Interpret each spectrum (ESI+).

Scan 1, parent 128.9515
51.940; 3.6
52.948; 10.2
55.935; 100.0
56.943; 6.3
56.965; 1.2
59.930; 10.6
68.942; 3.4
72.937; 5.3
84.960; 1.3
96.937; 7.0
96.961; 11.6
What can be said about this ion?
Likely inorganic or metal-containing ion. Confidence 0.80.

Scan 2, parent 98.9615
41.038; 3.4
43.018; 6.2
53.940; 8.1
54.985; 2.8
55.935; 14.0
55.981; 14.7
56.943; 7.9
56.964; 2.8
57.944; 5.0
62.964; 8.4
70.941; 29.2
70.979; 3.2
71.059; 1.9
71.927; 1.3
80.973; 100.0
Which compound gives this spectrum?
Likely inorganic or metal-containing ion. Confidence 0.80.

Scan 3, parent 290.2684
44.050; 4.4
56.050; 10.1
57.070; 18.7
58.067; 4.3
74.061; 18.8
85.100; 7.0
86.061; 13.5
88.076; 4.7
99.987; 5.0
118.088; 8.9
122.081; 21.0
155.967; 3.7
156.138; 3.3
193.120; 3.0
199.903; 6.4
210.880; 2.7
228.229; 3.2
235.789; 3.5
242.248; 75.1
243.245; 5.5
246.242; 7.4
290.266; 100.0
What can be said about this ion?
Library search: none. Formula candidates: C16H36NO3+, score 0.87. Assuming C16H36NO3+: fragment formulas: 246.242 C14H32NO2+, 242.248 C15H32NO+, 156.138 C9H18NO+, 122.081 C4H12NO3+, 88.076 C4H10NO+, 86.061 C4H8NO+, 74.061 C3H8NO+, 57.070 C4H9+, 56.050 C3H6N+, 44.050 C2H6N+.

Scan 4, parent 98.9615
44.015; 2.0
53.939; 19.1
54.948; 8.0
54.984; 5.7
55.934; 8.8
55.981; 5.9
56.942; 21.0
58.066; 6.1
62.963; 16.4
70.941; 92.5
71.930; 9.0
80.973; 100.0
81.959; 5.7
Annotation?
Likely inorganic or metal-containing ion. Confidence 0.80.

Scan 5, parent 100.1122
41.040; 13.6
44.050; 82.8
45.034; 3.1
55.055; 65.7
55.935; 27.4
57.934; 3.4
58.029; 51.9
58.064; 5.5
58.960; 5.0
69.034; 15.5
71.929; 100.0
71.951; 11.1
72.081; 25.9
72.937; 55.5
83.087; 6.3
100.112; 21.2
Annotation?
Ion C6H14N+, likely [M+H]+ of C6H13N; structure open. Much of the strong signal is not assigned to this ion.

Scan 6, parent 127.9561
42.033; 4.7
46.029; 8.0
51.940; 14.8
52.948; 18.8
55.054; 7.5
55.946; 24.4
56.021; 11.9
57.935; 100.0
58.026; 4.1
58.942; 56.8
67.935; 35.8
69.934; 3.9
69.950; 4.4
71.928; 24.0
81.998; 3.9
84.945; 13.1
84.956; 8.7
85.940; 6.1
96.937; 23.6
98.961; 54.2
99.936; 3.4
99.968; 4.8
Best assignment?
Likely inorganic or metal-containing ion. Confidence 0.80.

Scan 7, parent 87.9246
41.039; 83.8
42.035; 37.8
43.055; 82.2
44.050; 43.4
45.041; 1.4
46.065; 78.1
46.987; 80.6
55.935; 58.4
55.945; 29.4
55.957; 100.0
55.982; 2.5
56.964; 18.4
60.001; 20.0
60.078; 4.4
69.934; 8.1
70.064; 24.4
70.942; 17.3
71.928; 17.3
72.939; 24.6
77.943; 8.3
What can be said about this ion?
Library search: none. Formula: undetermined.

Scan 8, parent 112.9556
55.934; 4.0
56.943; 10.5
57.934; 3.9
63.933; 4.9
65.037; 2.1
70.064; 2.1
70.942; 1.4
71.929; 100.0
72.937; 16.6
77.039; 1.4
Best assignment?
Likely inorganic or metal-containing ion. Confidence 0.80.

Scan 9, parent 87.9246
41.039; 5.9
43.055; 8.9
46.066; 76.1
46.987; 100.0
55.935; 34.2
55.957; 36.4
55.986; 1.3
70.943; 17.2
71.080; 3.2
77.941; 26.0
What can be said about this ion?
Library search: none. Formula: undetermined.

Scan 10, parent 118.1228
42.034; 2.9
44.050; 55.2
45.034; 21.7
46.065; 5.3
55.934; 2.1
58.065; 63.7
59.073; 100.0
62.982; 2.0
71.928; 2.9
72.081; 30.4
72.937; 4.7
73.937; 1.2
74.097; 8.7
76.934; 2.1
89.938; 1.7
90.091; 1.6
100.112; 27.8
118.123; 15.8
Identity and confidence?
[M+H]+ of C6H15NO, probably N,N-Diethylethanolamine, CCN(CC)CCO. Confidence 0.80.
Fragment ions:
44.050 = C2H6N+ (C4H10O lost)
45.034 = C2H5O+ (C4H11N lost)
46.065 = C2H8N+ (C4H8O lost)
58.065 = C3H8N+ (C3H8O lost)
72.081 = C4H10N+ (C2H6O lost)
74.097 = C4H12N+ (C2H4O lost)
100.112 = C6H14N+ (H2O lost)
118.123 = precursor
Candidates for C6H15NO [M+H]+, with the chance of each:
80% N,N-Diethylethanolamine, CCN(CC)CCO
20% not listed

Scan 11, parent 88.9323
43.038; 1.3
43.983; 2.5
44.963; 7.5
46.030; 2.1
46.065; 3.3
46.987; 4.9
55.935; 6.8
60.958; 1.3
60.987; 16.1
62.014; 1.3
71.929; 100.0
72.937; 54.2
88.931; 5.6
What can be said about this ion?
Likely inorganic or metal-containing ion. Confidence 0.80.

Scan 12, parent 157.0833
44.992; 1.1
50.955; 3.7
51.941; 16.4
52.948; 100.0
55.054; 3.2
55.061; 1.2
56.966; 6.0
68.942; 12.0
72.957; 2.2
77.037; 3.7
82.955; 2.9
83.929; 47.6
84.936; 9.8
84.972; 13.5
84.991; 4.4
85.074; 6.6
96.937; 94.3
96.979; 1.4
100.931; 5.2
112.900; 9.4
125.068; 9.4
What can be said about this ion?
Likely inorganic or metal-containing ion. Confidence 0.80.

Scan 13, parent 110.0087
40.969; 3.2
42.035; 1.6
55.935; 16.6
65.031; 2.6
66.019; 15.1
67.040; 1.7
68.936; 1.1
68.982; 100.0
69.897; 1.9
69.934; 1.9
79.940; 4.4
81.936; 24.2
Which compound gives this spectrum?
Likely inorganic or metal-containing ion. Confidence 0.80.

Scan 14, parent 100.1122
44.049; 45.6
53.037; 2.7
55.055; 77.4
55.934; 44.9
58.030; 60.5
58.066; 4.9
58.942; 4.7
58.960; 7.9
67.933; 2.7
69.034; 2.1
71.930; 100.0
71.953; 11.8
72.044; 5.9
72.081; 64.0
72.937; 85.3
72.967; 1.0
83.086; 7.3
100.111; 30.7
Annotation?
Ion C6H14N+, likely [M+H]+ of C6H13N; structure open. Much of the strong signal is not assigned to this ion.

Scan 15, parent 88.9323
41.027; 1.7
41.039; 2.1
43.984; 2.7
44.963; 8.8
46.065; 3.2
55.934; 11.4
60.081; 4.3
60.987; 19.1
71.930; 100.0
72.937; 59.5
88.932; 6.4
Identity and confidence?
Likely inorganic or metal-containing ion. Confidence 0.80.

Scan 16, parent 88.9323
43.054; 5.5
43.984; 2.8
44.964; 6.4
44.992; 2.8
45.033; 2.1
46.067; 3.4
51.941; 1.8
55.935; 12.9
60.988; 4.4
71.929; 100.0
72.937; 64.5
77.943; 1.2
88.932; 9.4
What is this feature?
Likely inorganic or metal-containing ion. Confidence 0.80.

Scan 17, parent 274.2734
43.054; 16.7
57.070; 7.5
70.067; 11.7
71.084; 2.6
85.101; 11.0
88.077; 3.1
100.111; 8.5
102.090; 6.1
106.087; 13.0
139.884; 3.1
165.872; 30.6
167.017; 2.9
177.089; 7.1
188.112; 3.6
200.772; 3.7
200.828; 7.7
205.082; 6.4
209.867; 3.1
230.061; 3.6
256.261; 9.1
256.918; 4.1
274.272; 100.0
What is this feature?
Composition C16H36NO2+; not identified further.

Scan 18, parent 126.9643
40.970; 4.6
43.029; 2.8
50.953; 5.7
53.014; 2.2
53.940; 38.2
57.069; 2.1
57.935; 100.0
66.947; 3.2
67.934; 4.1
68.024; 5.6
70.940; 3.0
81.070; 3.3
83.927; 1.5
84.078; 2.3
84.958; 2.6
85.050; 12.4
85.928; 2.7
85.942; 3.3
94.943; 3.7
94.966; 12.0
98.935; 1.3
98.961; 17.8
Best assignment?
Likely inorganic or metal-containing ion. Confidence 0.80.

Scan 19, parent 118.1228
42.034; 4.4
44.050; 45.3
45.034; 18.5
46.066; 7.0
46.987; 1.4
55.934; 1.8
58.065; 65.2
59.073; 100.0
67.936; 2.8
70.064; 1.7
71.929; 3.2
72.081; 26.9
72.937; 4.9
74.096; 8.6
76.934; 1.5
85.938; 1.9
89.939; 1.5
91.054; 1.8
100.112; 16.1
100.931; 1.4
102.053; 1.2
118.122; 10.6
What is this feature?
[M+H]+ of C6H15NO, probably N,N-Diethylethanolamine, CCN(CC)CCO. Confidence 0.80.
Fragment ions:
42.034 = C2H4N+ (C4H12O lost)
44.050 = C2H6N+ (C4H10O lost)
45.034 = C2H5O+ (C4H11N lost)
46.066 = C2H8N+ (C4H8O lost)
58.065 = C3H8N+ (C3H8O lost)
72.081 = C4H10N+ (C2H6O lost)
74.096 = C4H12N+ (C2H4O lost)
100.112 = C6H14N+ (H2O lost)
118.122 = precursor
Candidates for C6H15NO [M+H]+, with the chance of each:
80% N,N-Diethylethanolamine, CCN(CC)CCO
20% not listed

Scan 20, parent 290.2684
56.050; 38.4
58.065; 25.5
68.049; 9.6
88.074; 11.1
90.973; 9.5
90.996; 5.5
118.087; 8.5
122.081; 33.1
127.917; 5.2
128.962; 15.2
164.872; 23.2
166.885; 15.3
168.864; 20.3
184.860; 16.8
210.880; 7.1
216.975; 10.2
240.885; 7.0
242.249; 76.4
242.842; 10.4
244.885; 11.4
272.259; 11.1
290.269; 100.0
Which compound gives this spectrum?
Composition C16H36NO3+; not identified further.

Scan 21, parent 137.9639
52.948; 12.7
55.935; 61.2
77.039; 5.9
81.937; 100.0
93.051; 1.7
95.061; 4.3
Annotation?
Likely inorganic or metal-containing ion. Confidence 0.80.

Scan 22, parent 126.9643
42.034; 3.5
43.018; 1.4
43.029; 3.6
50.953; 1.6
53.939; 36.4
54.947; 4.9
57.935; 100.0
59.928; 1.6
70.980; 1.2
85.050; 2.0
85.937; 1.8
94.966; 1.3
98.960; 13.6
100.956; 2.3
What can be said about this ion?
Likely inorganic or metal-containing ion. Confidence 0.80.

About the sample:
Species: Homo sapiens
Mass spectrometer: 6545 Q-TOF LC/MS
Study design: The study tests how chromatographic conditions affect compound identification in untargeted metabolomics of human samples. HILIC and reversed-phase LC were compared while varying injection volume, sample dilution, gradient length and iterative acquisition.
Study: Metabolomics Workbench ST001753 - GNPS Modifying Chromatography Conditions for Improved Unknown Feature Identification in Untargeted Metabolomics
Tags: GNPS
Accession: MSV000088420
